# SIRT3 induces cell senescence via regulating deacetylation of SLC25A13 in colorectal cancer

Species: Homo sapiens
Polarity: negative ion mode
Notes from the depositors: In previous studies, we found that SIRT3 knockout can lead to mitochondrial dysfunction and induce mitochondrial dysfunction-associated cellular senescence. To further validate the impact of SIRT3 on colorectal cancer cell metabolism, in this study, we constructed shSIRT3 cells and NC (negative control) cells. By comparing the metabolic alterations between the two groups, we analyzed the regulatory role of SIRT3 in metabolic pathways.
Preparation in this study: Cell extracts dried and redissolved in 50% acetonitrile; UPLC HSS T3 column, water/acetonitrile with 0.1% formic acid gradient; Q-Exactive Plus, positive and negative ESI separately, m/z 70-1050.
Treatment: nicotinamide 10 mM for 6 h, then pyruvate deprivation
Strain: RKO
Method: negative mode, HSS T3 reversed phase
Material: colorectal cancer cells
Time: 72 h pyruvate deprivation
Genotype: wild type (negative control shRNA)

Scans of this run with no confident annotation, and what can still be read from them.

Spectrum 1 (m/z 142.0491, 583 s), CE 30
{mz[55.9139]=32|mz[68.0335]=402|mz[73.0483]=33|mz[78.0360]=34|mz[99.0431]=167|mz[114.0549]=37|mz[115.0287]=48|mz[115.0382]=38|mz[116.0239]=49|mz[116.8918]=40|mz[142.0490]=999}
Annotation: Mass differences fit HNCO to 99.0431.

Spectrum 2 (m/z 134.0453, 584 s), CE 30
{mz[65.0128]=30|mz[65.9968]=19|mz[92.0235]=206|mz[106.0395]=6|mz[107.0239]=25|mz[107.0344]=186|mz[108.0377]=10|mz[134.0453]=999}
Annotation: Ion formula C4H8NO4-; adduct and structure open. May be an in-source fragment.

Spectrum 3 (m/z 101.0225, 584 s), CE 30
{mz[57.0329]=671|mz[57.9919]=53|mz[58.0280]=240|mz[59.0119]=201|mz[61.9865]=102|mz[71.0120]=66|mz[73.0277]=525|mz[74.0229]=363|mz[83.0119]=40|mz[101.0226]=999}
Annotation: Mass differences fit CO to 73.0277, C2H2O to 59.0119, CO2 to 57.0329.

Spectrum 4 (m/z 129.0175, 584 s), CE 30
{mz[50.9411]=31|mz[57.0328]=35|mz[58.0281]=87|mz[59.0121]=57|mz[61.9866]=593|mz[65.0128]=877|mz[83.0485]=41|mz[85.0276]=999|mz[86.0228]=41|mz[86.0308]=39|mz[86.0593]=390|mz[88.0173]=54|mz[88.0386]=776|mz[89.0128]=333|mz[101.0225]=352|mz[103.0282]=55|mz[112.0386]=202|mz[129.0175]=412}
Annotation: Mass differences fit CO to 101.0225, CO2 to 85.0276. The spectrum may be mixed.

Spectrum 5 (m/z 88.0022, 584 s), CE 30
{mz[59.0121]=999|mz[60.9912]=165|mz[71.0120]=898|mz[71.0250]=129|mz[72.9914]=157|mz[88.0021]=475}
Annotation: Mass differences fit HCN to 60.9912.

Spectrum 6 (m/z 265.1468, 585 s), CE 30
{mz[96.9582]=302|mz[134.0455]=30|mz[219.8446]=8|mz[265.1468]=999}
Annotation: [M-H]- of C12H26O4S; probably Dodecyl sulfate, CCCCCCCCCCCCOS(=O)(=O)O or a near isomer.

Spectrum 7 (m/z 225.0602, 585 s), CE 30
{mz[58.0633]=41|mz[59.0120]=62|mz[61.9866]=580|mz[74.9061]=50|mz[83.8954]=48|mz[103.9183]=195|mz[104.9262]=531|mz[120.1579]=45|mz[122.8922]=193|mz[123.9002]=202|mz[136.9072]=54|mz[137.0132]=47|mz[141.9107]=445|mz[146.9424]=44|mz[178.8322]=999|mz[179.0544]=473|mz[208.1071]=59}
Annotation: Likely inorganic or metal-containing ion.

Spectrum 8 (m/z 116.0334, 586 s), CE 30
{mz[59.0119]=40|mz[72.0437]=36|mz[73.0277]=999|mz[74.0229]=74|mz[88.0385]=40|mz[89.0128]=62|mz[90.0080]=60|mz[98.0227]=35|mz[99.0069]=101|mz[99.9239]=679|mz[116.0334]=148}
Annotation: Mass differences fit NH3 to 99.0069, HNCO to 73.0277.

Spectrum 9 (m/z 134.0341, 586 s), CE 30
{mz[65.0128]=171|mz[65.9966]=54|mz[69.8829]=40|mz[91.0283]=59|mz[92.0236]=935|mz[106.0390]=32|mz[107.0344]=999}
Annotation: Mass differences fit C2H2O to 92.0236. The spectrum may be mixed.

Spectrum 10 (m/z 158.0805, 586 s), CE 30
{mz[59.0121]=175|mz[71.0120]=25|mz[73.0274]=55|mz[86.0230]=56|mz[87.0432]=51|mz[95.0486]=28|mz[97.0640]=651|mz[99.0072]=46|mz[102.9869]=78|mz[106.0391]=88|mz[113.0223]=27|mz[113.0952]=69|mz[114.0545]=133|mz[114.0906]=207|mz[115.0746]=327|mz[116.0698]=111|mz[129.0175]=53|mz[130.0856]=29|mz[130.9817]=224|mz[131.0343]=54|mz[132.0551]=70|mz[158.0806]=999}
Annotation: Mass differences fit C2H2O to 116.0698, HNCO to 115.0746, CO2 to 114.0906.

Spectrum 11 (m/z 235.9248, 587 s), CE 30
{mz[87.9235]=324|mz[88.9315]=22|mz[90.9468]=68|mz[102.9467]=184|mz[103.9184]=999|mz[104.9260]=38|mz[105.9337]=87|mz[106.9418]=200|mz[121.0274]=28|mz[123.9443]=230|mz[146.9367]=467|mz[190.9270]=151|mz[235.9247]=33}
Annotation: Likely inorganic or metal-containing ion.

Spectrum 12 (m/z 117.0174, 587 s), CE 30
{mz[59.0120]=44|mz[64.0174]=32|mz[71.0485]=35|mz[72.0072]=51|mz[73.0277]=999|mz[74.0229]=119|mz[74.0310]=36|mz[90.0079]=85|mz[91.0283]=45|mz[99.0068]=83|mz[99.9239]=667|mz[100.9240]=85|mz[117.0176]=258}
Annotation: Likely inorganic or metal-containing ion. This scan alone may not settle the call. The spectrum may be mixed.

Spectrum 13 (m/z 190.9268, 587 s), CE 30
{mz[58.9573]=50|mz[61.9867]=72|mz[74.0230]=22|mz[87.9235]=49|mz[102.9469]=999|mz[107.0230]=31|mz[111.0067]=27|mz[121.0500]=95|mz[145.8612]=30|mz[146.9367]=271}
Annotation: Likely inorganic or metal-containing ion.

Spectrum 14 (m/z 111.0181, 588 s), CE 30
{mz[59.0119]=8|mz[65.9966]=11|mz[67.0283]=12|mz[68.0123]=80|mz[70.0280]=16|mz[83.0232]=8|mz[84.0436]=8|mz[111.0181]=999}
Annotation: Mass differences fit HNCO to 68.0123, CO2 to 67.0283, CH3NO to 65.9966.

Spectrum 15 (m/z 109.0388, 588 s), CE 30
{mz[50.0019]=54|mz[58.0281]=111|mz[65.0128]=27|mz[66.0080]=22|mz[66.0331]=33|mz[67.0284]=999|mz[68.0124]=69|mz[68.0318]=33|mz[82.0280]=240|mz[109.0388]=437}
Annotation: Mass differences fit HCN to 82.0280, C2H2O to 67.0284.

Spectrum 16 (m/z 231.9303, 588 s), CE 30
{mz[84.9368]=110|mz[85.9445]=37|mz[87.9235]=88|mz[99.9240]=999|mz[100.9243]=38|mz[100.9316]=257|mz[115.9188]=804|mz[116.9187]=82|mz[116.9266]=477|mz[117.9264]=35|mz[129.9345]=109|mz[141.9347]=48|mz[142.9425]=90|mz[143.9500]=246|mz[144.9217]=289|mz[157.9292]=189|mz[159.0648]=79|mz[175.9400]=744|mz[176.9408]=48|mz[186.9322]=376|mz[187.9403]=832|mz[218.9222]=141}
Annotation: Likely inorganic or metal-containing ion.

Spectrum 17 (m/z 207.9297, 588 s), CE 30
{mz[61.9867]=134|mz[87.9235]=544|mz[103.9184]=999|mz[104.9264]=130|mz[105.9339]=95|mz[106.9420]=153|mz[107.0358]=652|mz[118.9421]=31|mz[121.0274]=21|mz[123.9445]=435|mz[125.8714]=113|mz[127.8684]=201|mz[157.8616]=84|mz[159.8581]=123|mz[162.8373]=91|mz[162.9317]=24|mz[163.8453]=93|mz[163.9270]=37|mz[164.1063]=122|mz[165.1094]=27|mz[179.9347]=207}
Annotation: Likely inorganic or metal-containing ion.

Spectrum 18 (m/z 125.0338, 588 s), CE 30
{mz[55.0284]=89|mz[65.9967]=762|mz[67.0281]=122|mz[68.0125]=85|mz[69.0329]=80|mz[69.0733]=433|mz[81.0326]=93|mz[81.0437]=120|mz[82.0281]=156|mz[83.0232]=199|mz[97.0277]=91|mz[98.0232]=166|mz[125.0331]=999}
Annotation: Mass differences fit HCN to 98.0232, C2H2O to 83.0232, HNCO to 82.0281, CO2 to 81.0437.

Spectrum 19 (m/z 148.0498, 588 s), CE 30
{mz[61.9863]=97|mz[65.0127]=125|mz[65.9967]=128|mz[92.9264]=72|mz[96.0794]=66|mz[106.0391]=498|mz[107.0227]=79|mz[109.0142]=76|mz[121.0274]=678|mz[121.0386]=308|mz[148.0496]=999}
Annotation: Mass differences fit HCN to 121.0386, C2H2O to 106.0391.

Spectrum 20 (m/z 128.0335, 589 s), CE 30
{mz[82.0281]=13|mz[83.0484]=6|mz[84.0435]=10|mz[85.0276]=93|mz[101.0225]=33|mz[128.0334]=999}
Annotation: Mass differences fit HCN to 101.0225, HNCO to 85.0276, CO2 to 84.0435, CH2O2 to 82.0281.

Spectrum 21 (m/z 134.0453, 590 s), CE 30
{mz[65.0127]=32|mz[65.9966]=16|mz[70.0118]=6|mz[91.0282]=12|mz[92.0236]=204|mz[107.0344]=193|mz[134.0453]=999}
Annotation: Ion formula C4H8NO4-; adduct and structure open. May be an in-source fragment.

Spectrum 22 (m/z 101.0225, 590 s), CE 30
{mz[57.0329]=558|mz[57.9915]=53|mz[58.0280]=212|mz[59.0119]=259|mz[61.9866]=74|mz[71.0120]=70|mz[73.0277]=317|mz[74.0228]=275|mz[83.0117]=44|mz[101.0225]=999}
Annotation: Mass differences fit CO to 73.0277, CH2O to 71.0120, C2H2O to 59.0119, CO2 to 57.0329.
